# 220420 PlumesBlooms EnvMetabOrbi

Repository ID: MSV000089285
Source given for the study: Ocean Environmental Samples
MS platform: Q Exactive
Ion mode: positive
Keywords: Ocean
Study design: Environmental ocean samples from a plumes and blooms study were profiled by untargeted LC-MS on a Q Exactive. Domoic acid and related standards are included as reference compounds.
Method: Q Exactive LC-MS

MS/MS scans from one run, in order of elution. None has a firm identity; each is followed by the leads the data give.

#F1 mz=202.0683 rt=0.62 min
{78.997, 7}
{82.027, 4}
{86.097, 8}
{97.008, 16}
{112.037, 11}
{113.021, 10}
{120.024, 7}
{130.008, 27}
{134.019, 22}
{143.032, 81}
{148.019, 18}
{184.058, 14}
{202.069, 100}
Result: Tentatively Glucosamine, NC1C(O)OC(CO)C(O)C1O (C6H13NO5, [M+Na]+). Class: Organooxygen compounds.
Possible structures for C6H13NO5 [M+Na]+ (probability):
  Glucosamine, NC1C(O)OC(CO)C(O)C1O (0.57)
  2-amino-3,4,5,6-tetrahydroxyhexanal, NC(C=O)C(O)C(O)C(O)CO (0.10)
  none of these (0.33)
Fragment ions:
  82.027 C2H5NNaO+
  112.037 C3H7NNaO2+
  113.021 C3H6NaO3+
  143.032 C4H8NaO4+
  184.058 C6H11NNaO4+
  202.069 C6H13NNaO5+ precursor

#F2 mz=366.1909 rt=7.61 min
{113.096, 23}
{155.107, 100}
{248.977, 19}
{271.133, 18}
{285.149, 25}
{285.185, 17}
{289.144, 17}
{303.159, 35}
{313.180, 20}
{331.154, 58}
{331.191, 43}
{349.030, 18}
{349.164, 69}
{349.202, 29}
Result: Ion C19H28NO6+, likely [M+NH4]+ of C19H24O6; structure open.
Fragment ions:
  113.096 C7H13O+
  155.107 C9H15O2+
  271.133 C17H19O3+
  285.149 C18H21O3+
  289.144 C17H21O4+
  303.159 C18H23O4+
  331.154 C19H23O5+
  349.164 C19H25O6+

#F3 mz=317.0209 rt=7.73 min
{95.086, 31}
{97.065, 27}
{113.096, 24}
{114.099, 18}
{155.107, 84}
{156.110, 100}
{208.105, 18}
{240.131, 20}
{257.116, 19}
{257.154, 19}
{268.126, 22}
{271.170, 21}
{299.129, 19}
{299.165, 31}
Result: Low-mass fragments fit 113.096 C7H13O+, 97.065 C6H9O+, 95.086 C7H11+.

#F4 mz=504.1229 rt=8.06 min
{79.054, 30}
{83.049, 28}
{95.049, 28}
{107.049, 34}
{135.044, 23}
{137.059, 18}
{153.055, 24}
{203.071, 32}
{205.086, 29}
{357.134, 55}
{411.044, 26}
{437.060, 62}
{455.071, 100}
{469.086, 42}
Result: Mass differences fit H2O + NH3 to 469.086. Low-mass fragments fit 153.055 C8H9O3+, 107.049 C7H7O+, 95.049 C6H7O+, 83.049 C5H7O+, 79.054 C6H7+.

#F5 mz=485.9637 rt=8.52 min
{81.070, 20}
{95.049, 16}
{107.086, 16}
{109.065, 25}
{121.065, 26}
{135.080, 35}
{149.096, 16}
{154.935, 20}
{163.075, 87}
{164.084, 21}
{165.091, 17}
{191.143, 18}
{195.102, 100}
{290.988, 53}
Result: Low-mass fragments fit 165.091 C10H13O2+, 149.096 C10H13O+, 135.080 C9H11O+, 121.065 C8H9O+, 109.065 C7H9O+, 107.086 C8H11+, 95.049 C6H7O+, 81.070 C6H9+.

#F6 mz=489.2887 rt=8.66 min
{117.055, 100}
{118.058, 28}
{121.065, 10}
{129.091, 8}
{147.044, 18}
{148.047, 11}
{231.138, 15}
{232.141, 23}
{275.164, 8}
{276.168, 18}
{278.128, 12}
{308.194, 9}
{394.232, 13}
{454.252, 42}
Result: Ion formula C24H42NO9+; adduct and structure open. What was isolated is the M+1 isotope of that ion.

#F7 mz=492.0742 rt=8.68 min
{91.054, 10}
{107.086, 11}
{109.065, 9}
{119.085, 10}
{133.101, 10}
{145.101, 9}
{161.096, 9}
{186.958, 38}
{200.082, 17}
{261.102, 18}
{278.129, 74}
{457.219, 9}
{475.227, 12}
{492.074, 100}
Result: Tentative composition C25H21BrN3O3+. What was isolated is the M+2 isotope of that ion.

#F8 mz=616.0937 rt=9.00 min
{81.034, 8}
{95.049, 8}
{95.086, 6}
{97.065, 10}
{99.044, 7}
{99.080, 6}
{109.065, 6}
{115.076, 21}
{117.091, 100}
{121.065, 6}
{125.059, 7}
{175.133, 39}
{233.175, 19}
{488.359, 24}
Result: Candidate ion formulas, none certain: C27H22NO16+ (83% of fragment height). The first would be C27H18O16 as [M+NH4]+. Assuming C27H22NO16+: fragments: 125.059 C7H9O2+, 121.065 C8H9O+, 115.076 C6H11O2+, 109.065 C7H9O+, 99.080 C6H11O+, 99.044 C5H7O2+, 97.065 C6H9O+, 95.086 C7H11+, 95.049 C6H7O+, 81.034 C5H5O+.

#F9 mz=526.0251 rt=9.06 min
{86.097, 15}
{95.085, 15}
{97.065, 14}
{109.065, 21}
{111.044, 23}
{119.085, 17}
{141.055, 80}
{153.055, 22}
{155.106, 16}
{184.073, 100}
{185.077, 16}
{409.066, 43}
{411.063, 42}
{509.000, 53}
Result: Mass differences fit NH3 to 509.000. Low-mass fragments fit 155.106 C9H15O2+, 153.055 C8H9O3+, 141.055 C7H9O3+, 119.085 C9H11+, 111.044 C6H7O2+, 109.065 C7H9O+, 97.065 C6H9O+, 95.085 C7H11+, 86.097 C5H12N+.

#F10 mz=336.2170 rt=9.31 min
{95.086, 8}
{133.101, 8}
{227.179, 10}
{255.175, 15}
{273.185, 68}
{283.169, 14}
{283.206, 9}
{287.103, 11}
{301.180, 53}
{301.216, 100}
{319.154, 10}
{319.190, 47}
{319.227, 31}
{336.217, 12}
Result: Ion C19H30NO4+, likely [M+NH4]+ of C19H26O4; structure open.
Fragment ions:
  95.086 C7H11+
  133.101 C10H13+
  227.179 C17H23+
  255.175 C18H23O+
  273.185 C18H25O2+
  283.169 C19H23O2+
  301.180 C19H25O3+
  319.190 C19H27O4+
  336.217 C19H30NO4+ precursor

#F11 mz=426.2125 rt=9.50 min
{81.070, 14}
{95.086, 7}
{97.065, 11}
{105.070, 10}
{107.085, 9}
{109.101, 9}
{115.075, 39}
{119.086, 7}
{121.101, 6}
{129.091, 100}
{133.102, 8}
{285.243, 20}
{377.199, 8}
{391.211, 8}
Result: Tentative composition C21H32NO8+. The call may need more than this one scan.
Fragment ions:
  81.070 C6H9+
  95.086 C7H11+
  97.065 C6H9O+
  105.070 C8H9+
  107.085 C8H11+
  109.101 C8H13+
  115.075 C6H11O2+
  119.086 C9H11+
  121.101 C9H13+
  129.091 C7H13O2+
  133.102 C10H13+

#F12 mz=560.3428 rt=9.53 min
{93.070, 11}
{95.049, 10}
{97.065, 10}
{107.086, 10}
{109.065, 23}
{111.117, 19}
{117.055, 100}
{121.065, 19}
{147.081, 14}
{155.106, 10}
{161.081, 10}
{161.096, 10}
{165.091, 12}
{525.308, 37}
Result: Tentative composition C28H50NO10+.
Fragment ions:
  93.070 C7H9+
  95.049 C6H7O+
  97.065 C6H9O+
  107.086 C8H11+
  109.065 C7H9O+
  111.117 C8H15+
  117.055 C5H9O3+
  121.065 C8H9O+
  147.081 C10H11O+
  155.106 C9H15O2+
  161.081 C7H13O4+
  161.096 C11H13O+
  165.091 C10H13O2+

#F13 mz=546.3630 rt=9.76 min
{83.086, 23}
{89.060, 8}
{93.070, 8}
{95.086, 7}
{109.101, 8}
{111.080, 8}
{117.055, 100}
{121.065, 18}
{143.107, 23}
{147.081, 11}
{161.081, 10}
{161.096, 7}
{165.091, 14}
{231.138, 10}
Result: Ion C28H52NO9+, likely [M+NH4]+ of C28H48O9; structure open.
Fragment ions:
  83.086 C6H11+
  89.060 C4H9O2+
  93.070 C7H9+
  95.086 C7H11+
  109.101 C8H13+
  111.080 C7H11O+
  117.055 C5H9O3+
  121.065 C8H9O+
  143.107 C8H15O2+
  147.081 C10H11O+
  161.081 C7H13O4+
  161.096 C11H13O+
  165.091 C10H13O2+
  231.138 C15H19O2+

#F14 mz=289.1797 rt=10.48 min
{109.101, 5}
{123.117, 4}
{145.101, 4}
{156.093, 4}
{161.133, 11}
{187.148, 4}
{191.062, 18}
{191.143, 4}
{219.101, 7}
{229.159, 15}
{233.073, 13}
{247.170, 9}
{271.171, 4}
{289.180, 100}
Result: Ion formula C18H25O3+; adduct and structure open.
Fragment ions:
  109.101 C8H13+
  123.117 C9H15+
  145.101 C11H13+
  156.093 C12H12+•
  161.133 C12H17+
  187.148 C14H19+
  191.143 C13H19O+
  219.101 C13H15O3+
  229.159 C16H21O+
  247.170 C16H23O2+
  289.180 C18H25O3+ precursor

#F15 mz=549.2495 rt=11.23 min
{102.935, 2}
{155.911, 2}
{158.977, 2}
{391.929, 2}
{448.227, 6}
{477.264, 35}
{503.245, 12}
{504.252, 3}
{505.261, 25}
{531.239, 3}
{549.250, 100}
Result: [M+H]+ of C33H32N4O4; a weak lead is C=Cc1c(C)c2cc3nc4c5c6nc(cc7[nH]c(cc1[nH]2)c(C)c7CC)C(C)=C6C(=O)OC5(O)C(=O)CCC4C3C or something close to it.
Possible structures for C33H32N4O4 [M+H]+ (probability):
  C=Cc1c(C)c2cc3nc4c5c6nc(cc7[nH]c(cc1[nH]2)c(C)c7CC)C(C)=C6C(=O)OC5(O)C(=O)CCC4C3C (0.35)
  C=CC1=C(C)c2cc3[nH]c(c4c5[nH]c(cc6nc(cc1n2)C(C)=C6CC)c(C)c5C(=O)OC4=O)C(CCC=O)C3C (in silico) (0.04)
  none of these (0.61)
Fragment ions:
  448.227 C31H30NO2+
  477.264 C31H33N4O+
  503.245 C32H31N4O2+
  505.261 C32H33N4O2+
  531.239 C33H31N4O3+
  549.250 C33H33N4O4+ precursor

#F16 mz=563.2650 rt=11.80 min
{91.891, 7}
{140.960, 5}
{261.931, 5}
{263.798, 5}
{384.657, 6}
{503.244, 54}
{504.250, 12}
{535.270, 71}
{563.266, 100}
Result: Tentative composition C34H35N4O4+. A better scan would help confirm this.
Possible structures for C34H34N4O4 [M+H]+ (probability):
  C=CC1=C(C)c2cc3[nH]c(cc4nc(cc5[nH]c(cc1n2)c(C)c5CCC(=O)O)C(CCOC=O)=C4C)c(C)c3C=C (0.15)
  none of these (0.85)
Fragment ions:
  503.244 C32H31N4O2+
  535.270 C33H35N4O3+
  563.266 C34H35N4O4+ precursor
